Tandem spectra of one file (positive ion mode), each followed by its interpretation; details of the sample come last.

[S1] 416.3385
67.0545	18	C5H7+
81.0702	30	C6H9+
93.0704	15	C7H9+
95.0859	42	C7H11+
109.1016	20	C8H13+
111.0444	41	C6H7O2+
119.0860	29	C9H11+
120.0893	16
121.1017	16	C9H13+
279.2693	23	C19H35O+
307.2645	31	C20H35O2+
317.2491	39
335.2596	100
353.2701	88	C21H37O4+
Identity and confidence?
Ion C23H46NO5+, likely [M+NH4]+ of C23H42O5; structure open. Estimated probability 0.98. It comes off at 501 s.

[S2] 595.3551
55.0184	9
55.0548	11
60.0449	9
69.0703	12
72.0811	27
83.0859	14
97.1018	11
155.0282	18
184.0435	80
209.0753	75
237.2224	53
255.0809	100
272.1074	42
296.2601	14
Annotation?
Small ions: 97.1018 C7H13+, 83.0859 C6H11+, 72.0811 C4H10N+, 69.0703 C5H9+, 60.0449 C2H6NO+, 55.0548 C4H7+, 55.0184 C3H3O+. Formula: undetermined. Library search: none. It comes off at 434 s.

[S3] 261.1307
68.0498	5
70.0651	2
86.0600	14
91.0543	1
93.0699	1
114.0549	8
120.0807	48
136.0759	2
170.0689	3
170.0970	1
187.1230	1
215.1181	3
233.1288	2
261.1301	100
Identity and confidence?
Small ions: 120.0807 C8H10N+, 114.0549 C5H8NO2+, 86.0600 C4H8NO+, 68.0498 C4H6N+. Formula: undetermined. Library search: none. It comes off at 330 s.

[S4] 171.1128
69.0700	33	C5H9+
72.0444	72	C3H6NO+
72.0808	22	C4H10N+
86.0965	69	C5H12N+
89.0710	71	C3H9N2O+
97.0077	43
97.0650	22	C6H9O+
98.0965	26	C6H12N+
114.0914	43	C6H12NO+
120.0237	24
126.0913	50	C7H12NO+
130.0078	25
148.0186	36
171.1127	100	C8H15N2O2+ (precursor)
Identity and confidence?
Ion C8H15N2O2+, likely [M+H]+ of C8H14N2O2; structure open. Estimated probability 0.82. It comes off at 350 s.

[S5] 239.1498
55.0548	5	C4H7+
57.0704	8	C4H9+
67.0546	4	C5H7+
69.0703	8	C5H9+
81.0702	8	C6H9+
83.0861	4	C6H11+
89.0601	100	C4H9O2+ (*CCOCCO)
94.0292	6
95.0861	9	C7H11+
107.0709	5	C4H11O3+ (*OCCOCCO)
109.1017	6	C8H13+
130.0871	5
133.0863	35	C6H13O3+ (*CCOCCOCCO)
239.1502	4	C10H23O6+ (precursor)
Best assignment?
[M+H]+ of C10H22O6, probably pentaethylene glycol, OCCOCCOCCOCCOCCO. Class: Organooxygen compounds. Estimated probability 0.85. It comes off at 443 s.
Chance of each structure for C10H22O6 [M+H]+: pentaethylene glycol, OCCOCCOCCOCCOCCO: 85%; none of these: 15%

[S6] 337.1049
68.0096	3
79.0542	2	C6H7+
81.0698	4	C6H9+
93.0700	3	C7H9+
95.0855	4	C7H11+
105.0698	2	C8H9+
107.0855	2	C8H11+
119.0854	3	C9H11+
121.1011	3	C9H13+
235.1310	2
277.1780	3
277.2164	2
319.2270	3
337.1051	100	C18H18NaO5+ (precursor)
What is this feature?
Best ion formula, uncertain: C18H18NaO5+. This spectrum alone may not be enough to confirm it. Estimated probability 0.69. It comes off at 249 s.

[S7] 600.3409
55.0546	22	C4H7+
67.0543	24	C5H7+
69.0699	39	C5H9+
81.0699	39	C6H9+
83.0856	32	C6H11+
95.0856	43	C7H11+
97.1014	29	C7H13+
107.0856	18	C8H11+
109.1011	29	C8H13+
121.1012	39	C9H13+
135.1167	31	C10H15+
247.2421	51	C18H31+
265.2524	100	C18H33O+
339.2897	98	C21H39O3+
Annotation?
Tentatively the lipid SQMG 18:1 (C27H50O11S, [M+NH4]+). Estimated probability 0.57. It comes off at 354 s.

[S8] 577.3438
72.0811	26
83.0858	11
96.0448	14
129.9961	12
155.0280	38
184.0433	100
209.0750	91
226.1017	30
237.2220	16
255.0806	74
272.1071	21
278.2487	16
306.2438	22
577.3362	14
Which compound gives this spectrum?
Small ions: 96.0448 C5H6NO+, 83.0858 C6H11+, 72.0811 C4H10N+. Candidate ion formulas, none certain: C33H50N2NaO3S+ 0.09. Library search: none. It comes off at 477 s.

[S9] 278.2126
57.0703	6	C4H9+ (*CCCC)
107.0731	2
121.0285	2
149.0241	50
151.0635	53	C8H9NO2+•
166.0869	79	C9H12NO2+ (*OC(=O)c1ccc(N(C)C)cc1)
278.2126	100	C17H28NO2+ (precursor)
What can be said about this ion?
[M+H]+ of C17H27NO2, probably 2-Ethylhexyl 4-(dimethylamino)benzoate, CCCCC(CC)COC(=O)c1ccc(N(C)C)cc1. Class: Benzene and substituted derivatives. Estimated probability 0.81. It comes off at 448 s.
Chance of each structure for C17H27NO2 [M+H]+: 2-Ethylhexyl 4-(dimethylamino)benzoate, CCCCC(CC)COC(=O)c1ccc(N(C)C)cc1: 81%; octyl 4-(dimethylamino)benzoate, CCCCCCCCOC(=O)c1ccc(N(C)C)cc1: 8%; none of these: 11%

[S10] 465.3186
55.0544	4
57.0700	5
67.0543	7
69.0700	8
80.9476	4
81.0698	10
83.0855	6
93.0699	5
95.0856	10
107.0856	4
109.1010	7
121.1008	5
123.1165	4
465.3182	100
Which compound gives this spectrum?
Small ions: 123.1165 C9H15+, 121.1008 C9H13+, 109.1010 C8H13+, 107.0856 C8H11+, 95.0856 C7H11+, 93.0699 C7H9+, 83.0855 C6H11+, 81.0698 C6H9+, 69.0700 C5H9+, 67.0543 C5H7+, 57.0700 C4H9+, 55.0544 C4H7+. Candidate ion formulas, none certain: C25H46NaO6+ 0.15. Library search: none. It comes off at 533 s.

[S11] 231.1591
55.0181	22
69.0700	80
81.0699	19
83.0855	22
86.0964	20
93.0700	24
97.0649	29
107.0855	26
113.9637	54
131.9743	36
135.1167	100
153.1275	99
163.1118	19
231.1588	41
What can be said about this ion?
Small ions: 153.1275 C10H17O+, 97.0649 C6H9O+, 86.0964 C5H12N+, 83.0855 C6H11+, 81.0699 C6H9+, 69.0700 C5H9+, 55.0181 C3H3O+. Formula: undetermined. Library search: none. It comes off at 280 s.

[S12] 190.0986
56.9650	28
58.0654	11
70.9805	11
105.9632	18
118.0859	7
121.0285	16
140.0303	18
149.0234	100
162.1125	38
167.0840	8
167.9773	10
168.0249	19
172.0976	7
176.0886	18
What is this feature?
Small ions: 58.0654 C3H8N+. Formula: undetermined. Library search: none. It comes off at 331 s.

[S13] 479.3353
55.0546	7	C4H7+
67.0544	7	C5H7+
69.0700	7	C5H9+
81.0700	13	C6H9+
83.0856	8	C6H11+
95.0859	15	C7H11+
109.1012	7	C8H13+
121.1014	6	C9H13+
139.0367	20	C5H8NaO3+
153.0528	7	C6H10NaO3+
165.0525	6	C7H10NaO3+
363.2509	6	C20H36NaO4+
377.2669	34	C21H38NaO4+
479.3354	100	C26H48NaO6+ (precursor)
Best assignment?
Best ion formula, uncertain: C26H48NaO6+. Another ion of the same compound would help confirm this. Estimated probability 0.70. It comes off at 500 s.

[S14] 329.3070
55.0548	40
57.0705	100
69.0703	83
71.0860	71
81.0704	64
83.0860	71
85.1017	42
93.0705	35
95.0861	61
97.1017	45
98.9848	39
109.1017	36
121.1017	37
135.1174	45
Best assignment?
Small ions: 121.1017 C9H13+, 109.1017 C8H13+, 97.1017 C7H13+, 95.0861 C7H11+, 93.0705 C7H9+, 85.1017 C6H13+, 83.0860 C6H11+, 81.0704 C6H9+, 71.0860 C5H11+, 69.0703 C5H9+, 57.0705 C4H9+, 55.0548 C4H7+. Formula: undetermined. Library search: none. It comes off at 459 s.

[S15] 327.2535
69.0700	35	C5H9+
81.0699	59	C6H9+
83.0856	31	C6H11+
89.0598	39
93.0701	37	C7H9+
95.0856	60	C7H11+
107.0857	28	C8H11+
109.1014	29	C8H13+
121.1012	34	C9H13+
267.2317	36	C17H31O2+
277.2164	75	C18H29O2+
295.2270	78	C18H31O3+
304.1866	70
327.2525	100	C19H35O4+ (precursor)
Which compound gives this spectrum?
Ion C19H35O4+, likely [M+H]+ of C19H34O4; structure open. Estimated probability 0.70. It comes off at 368 s.

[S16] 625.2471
195.0626	20	C8H12NaO4+
281.0995	41	C12H18NaO6+
367.1364	38	C16H24NaO8+
453.1729	21	C20H30NaO10+
539.2093	14	C24H36NaO12+
625.2470	100	C28H42NaO14+ (precursor)
What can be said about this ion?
[M+Na]+ of C28H42O14; best candidate, uncertain: CC1CC(=O)OC(C)CC(=O)OC(C)CC(=O)OC(C)CC(=O)OC(C)CC(=O)OC(C)CC(=O)OC(C)CC(=O)O1. Class: Carboxylic acids and derivatives. Estimated probability 0.59. It comes off at 267 s.
Chance of each structure for C28H42O14 [M+Na]+: CC1CC(=O)OC(C)CC(=O)OC(C)CC(=O)OC(C)CC(=O)OC(C)CC(=O)OC(C)CC(=O)OC(C)CC(=O)O1: 59%; CCC1OC(=O)C(CC)OC(=O)C(CC)OC(=O)C(CC)OC(=O)C(CC)OC(=O)C(CC)OC(=O)C(CC)OC1=O: 6%; none of these: 35%

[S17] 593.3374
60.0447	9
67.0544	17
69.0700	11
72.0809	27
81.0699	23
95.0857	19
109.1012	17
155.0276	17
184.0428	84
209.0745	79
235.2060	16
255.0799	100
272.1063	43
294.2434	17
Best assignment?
Small ions: 109.1012 C8H13+, 95.0857 C7H11+, 81.0699 C6H9+, 72.0809 C4H10N+, 69.0700 C5H9+, 67.0544 C5H7+, 60.0447 C2H6NO+. Candidate ion formulas, none certain: C30H49N4O6S+ 0.36. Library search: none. It comes off at 392 s.

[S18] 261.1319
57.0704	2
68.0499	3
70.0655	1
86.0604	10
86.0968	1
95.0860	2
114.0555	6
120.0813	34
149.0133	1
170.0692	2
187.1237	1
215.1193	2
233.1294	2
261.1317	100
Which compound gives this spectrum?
Small ions: 120.0813 C8H10N+, 114.0555 C5H8NO2+, 95.0860 C7H11+, 86.0604 C4H8NO+, 68.0499 C4H6N+, 57.0704 C4H9+. Formula: undetermined. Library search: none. It comes off at 485 s.

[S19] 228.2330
57.0703	10	C4H9+
60.0448	23	C2H6NO+
68.0498	1	C4H6N+
71.0858	4	C5H11+
85.1015	2	C6H13+
86.0603	5	C4H8NO+
86.0966	7	C5H12N+
87.0637	2
87.1000	5
95.0857	1	C7H11+
114.0553	2
115.0587	1
181.0975	2
228.2330	100	C14H30NO+ (precursor)
Best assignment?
Ion C14H30NO+, likely [M+H]+ of C14H29NO; structure open. This scan alone may not settle the call. Estimated probability 0.84. It comes off at 415 s.
Chance of each structure for C14H29NO [M+H]+: N-dodecylacetamide, CCCCCCCCCCCCNC(C)=O: 10%; Tetradecanamide, CCCCCCCCCCCCCC(N)=O: 3%; none of these: 87%

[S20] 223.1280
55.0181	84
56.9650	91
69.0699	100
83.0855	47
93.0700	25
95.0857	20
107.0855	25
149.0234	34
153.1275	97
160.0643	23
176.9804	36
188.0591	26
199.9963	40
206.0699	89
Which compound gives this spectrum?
Small ions: 107.0855 C8H11+, 95.0857 C7H11+, 93.0700 C7H9+, 83.0855 C6H11+, 69.0699 C5H9+. Formula: undetermined. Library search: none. It comes off at 278 s.

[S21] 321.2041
81.0699	13	C6H9+
93.0700	7	C7H9+
95.0856	14	C7H11+
105.0700	5	C8H9+
107.0855	9	C8H11+
109.1011	6	C8H13+
119.0857	5	C9H11+
121.1011	13	C9H13+
133.1011	6	C10H13+
135.1167	7	C10H15+
163.1481	8	C12H19+
189.1635	6	C14H21+
303.2318	12
321.2043	100	C17H30NaO4+ (precursor)
Best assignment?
Best ion formula, uncertain: C17H30NaO4+. Estimated probability 0.59. It comes off at 345 s.

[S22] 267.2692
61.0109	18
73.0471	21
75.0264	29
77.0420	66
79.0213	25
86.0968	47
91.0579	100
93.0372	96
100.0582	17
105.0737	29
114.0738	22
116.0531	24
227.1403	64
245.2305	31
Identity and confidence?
Formula: undetermined. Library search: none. It comes off at 485 s.

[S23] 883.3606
195.0629	23	C8H12NaO4+
281.0999	54	C12H18NaO6+
367.1369	42	C16H24NaO8+
453.1736	34
539.2100	25
625.2482	16
711.2854	8
797.3232	8
883.3607	100	C40H60NaO20+ (precursor)
What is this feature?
Best ion formula, uncertain: C40H60NaO20+. Class: Carboxylic acids and derivatives. Estimated probability 0.89. It comes off at 372 s.

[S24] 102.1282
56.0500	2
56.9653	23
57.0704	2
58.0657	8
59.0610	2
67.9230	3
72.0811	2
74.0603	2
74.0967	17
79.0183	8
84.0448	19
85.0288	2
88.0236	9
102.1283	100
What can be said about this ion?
The ion is C6H16N+. It comes off at 446 s.

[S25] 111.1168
55.0546	20	C4H7+
57.0702	2
67.0546	3
68.0495	3
69.0700	100	C5H9+
83.0604	3
83.0856	2
87.0043	17
88.0042	10
94.0287	3
96.0093	3
97.0098	10
99.0133	7
106.0145	3
Which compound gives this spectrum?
Ion C8H15+, likely [M+H-H2O]+ of C8H16O; structure open. This scan alone may not settle the call. Estimated probability 0.74. It comes off at 393 s.

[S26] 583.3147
55.0546	26	C4H7+
67.0544	32	C5H7+
69.0700	49	C5H9+
81.0699	45	C6H9+
83.0855	42	C6H11+
95.0857	49	C7H11+
97.1014	31	C7H13+
107.0856	20	C8H11+
109.1012	30	C8H13+
121.1013	47	C9H13+
135.1167	41	C10H15+
247.2421	53	C18H31+
265.2526	100	C18H33O+
339.2899	84	C21H39O3+
Which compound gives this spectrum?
Tentatively the lipid SQMG 18:1 (C27H50O11S, [M+H]+). Estimated probability 0.56. It comes off at 353 s.

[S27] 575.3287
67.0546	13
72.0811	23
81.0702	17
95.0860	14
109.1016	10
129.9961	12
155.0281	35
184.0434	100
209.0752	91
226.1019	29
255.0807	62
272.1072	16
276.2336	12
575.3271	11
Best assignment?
Small ions: 109.1016 C8H13+, 95.0860 C7H11+, 81.0702 C6H9+, 72.0811 C4H10N+, 67.0546 C5H7+. Formula: undetermined. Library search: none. It comes off at 435 s.

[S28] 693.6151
69.0700	4
70.0652	72	C4H8N+
83.0855	4
115.0866	100	C5H11N2O+
116.0705	13	C5H10NO2+
133.0970	3
265.2523	4
361.3215	6	C23H41N2O+
379.3320	25	C23H43N2O2+
380.3159	9	C23H42NO3+
397.3425	16	C23H45N2O3+
411.3577	4
415.3527	3
693.6145	8	C42H81N2O5+ (precursor)
Which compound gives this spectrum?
Ion C42H81N2O5+, likely [M+H]+ of C42H80N2O5; structure open. Class: Carboxylic acids and derivatives. Estimated probability 0.98. It comes off at 539 s.
Chance of each structure for C42H80N2O5 [M+H]+: CCCCCCCCCCCCCCCC(CC(=O)NC(CCCN)C(=O)O)OC(=O)CCCCCCCCCC1CC1CCCCCC: 24%; CCCCCCCCCC=CCCCCCCCC(=O)OC(CCCCCCCCC)CCCCCCCC(=O)NC(CCCN)C(=O)O: 3%; CCCCCCCCC=CCCCCCCCCC(=O)OC(CCCCCCCCCCCCCCC)CC(=O)NC(CCCN)C(=O)O (in silico): 3%; none of these: 70%

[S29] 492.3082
55.0545	13	C4H7+
58.0654	41	C3H8N+
67.0543	24	C5H7+
69.0699	18	C5H9+
81.0699	35	C6H9+
83.0855	14	C6H11+
95.0856	40	C7H11+
97.0648	14	C6H9O+
109.1011	21	C8H13+
123.1167	11	C9H15+
129.0545	16	C6H9O3+
161.1325	11	C12H17+
245.2262	22	C18H29+
337.2740	100	C21H37O3+
Identity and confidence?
Ion C24H47NO7P+, likely [M+H]+ of C24H46NO7P; structure open. Class: Glycerophospholipids. Estimated probability 0.82. It comes off at 339 s.
Chance of each structure for C24H46NO7P [M+H]+: CCCCCC=CCC=CCCCCCCCC(=O)OC(CO)COP(=O)(O)OCCNC (in silico): 9%; CCCCCC=CCC=CCCCCCCCC(=O)OCC(O)COP(=O)(O)OCCNC (in silico): 6%; none of these: 85%

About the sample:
Sample origin: Labrenzia alba
Acquired on: Q Exactive Plus
Preparation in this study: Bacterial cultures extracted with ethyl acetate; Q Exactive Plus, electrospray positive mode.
Study design: Extracts of marine coral-associated bacterial isolates grown on different media were profiled by LC-MS/MS for molecular networking. The design is a survey of isolates rather than a controlled comparison.
Run details: method: Q Exactive Plus, positive ESI; extract: ethyl acetate; material: bacterial culture extract from marine coral isolate
Dataset: 18 Bacterial Strains 03092020
Accession: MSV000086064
